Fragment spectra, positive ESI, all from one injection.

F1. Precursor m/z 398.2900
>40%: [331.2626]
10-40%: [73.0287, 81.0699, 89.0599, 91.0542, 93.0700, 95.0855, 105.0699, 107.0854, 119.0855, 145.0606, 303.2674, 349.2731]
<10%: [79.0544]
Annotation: Peaks explained: 303.2674 C21H35O+, 119.0855 C9H11+, 105.0699 C8H9+, 93.0700 C7H9+, 81.0699 C6H9+, 73.0287 C3H5O2+. Likely formula C22H36O5 ([M+NH4]+, ion C22H40NO5+). Retention 247 s.

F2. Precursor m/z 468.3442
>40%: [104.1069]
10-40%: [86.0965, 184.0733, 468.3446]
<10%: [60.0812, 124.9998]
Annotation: Likely the lipid LPC O-15:0 (C23H50NO6P, [M+H]+). Retention 248 s.

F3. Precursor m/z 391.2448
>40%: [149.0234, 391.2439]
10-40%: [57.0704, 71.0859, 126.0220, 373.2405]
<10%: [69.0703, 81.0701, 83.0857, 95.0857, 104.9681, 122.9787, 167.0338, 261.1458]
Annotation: Best ion formula, uncertain: C21H36NaO5+. Retention 250 s.

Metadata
Source given for the study: environmental samples
Mass spectrometer: Q Exactive
Preparation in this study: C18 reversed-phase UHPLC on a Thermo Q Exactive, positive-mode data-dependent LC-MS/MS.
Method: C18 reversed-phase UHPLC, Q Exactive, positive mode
Study: EMP 500 Metabolomics
Keywords: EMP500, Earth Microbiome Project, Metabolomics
